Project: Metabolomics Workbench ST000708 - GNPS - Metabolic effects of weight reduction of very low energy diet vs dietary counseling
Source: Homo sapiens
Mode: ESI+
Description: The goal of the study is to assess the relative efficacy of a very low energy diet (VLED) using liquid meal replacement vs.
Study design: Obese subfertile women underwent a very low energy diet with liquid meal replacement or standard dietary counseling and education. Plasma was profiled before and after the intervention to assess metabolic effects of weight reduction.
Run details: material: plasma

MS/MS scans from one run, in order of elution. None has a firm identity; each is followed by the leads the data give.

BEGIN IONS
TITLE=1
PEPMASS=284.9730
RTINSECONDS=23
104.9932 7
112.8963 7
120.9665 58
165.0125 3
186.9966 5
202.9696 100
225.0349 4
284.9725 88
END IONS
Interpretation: Likely inorganic or metal-containing ion. Confidence 0.80.

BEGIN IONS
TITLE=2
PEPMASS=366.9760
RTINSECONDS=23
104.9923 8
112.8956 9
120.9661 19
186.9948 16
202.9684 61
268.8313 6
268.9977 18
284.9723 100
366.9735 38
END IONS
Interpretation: Likely inorganic or metal-containing ion. Confidence 0.80.

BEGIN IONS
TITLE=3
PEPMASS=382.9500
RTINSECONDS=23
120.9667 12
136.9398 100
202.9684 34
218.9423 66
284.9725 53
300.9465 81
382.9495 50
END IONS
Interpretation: Likely inorganic or metal-containing ion. Confidence 0.80.

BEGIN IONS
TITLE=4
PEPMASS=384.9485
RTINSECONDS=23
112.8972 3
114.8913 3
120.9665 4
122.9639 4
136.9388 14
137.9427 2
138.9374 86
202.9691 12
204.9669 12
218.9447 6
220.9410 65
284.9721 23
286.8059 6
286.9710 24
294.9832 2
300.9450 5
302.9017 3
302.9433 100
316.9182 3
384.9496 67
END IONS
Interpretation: Likely inorganic or metal-containing ion. Confidence 0.80.

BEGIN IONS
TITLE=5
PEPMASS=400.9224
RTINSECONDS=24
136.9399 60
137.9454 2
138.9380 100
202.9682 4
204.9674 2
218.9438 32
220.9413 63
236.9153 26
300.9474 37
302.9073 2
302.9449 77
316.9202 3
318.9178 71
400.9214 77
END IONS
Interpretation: Likely inorganic or metal-containing ion. Confidence 0.80.

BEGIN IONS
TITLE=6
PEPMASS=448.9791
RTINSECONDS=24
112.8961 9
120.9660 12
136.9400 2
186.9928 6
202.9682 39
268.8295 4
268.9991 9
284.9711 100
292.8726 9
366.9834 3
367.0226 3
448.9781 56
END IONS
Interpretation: Likely inorganic or metal-containing ion. This scan alone may not settle the call. Confidence 0.76.

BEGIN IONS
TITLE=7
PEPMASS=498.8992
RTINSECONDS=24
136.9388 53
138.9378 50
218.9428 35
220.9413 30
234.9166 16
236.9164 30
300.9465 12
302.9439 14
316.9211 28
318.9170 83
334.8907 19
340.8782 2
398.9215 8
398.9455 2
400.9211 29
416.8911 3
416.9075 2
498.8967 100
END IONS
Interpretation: Likely inorganic or metal-containing ion. Confidence 0.80.

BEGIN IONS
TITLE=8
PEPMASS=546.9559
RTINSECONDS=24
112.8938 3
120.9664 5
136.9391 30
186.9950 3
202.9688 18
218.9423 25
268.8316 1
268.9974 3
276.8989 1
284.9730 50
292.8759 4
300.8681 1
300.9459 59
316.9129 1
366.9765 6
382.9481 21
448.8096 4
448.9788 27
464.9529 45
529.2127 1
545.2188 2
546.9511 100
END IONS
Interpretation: Likely inorganic or metal-containing ion. Confidence 0.80.

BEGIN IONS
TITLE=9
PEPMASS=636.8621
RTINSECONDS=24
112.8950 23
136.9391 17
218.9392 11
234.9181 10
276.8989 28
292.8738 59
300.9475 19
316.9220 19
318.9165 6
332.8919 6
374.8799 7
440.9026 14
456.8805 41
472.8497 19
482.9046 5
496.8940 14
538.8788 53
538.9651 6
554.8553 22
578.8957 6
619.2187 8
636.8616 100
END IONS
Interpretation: Likely inorganic or metal-containing ion. Confidence 0.80.

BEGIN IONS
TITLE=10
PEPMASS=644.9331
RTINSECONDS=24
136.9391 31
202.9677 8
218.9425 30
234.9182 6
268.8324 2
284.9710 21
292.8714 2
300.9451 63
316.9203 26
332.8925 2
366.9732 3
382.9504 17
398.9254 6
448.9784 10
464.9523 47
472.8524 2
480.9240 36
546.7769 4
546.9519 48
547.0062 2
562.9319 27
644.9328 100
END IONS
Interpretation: Likely inorganic or metal-containing ion. Confidence 0.80.

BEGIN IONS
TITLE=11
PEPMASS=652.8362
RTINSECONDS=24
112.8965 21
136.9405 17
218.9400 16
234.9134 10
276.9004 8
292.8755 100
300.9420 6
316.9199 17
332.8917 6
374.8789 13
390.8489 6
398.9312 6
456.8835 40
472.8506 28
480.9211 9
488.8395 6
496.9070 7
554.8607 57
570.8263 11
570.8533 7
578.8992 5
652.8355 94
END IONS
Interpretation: Likely inorganic or metal-containing ion. Confidence 0.80.

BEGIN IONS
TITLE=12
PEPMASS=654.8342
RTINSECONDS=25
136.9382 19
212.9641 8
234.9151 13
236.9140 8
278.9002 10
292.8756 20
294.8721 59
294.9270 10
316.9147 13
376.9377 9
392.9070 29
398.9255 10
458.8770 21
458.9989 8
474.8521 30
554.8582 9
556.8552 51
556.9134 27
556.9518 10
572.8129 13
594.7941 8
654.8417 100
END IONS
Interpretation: Likely inorganic or metal-containing ion. Confidence 0.80.

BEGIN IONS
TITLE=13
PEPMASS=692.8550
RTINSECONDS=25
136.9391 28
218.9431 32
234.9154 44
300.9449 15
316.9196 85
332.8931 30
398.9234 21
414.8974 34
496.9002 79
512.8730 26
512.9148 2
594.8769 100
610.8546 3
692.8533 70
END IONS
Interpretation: Likely inorganic or metal-containing ion. Confidence 0.80.

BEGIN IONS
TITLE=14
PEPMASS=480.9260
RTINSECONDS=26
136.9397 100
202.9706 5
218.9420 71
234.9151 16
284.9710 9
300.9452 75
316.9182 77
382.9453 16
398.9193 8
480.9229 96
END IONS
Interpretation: Likely inorganic or metal-containing ion. Confidence 0.80.

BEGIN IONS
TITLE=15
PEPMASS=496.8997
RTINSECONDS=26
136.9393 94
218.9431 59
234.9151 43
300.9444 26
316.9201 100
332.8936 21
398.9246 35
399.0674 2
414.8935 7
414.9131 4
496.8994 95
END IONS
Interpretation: Likely inorganic or metal-containing ion. Confidence 0.80.
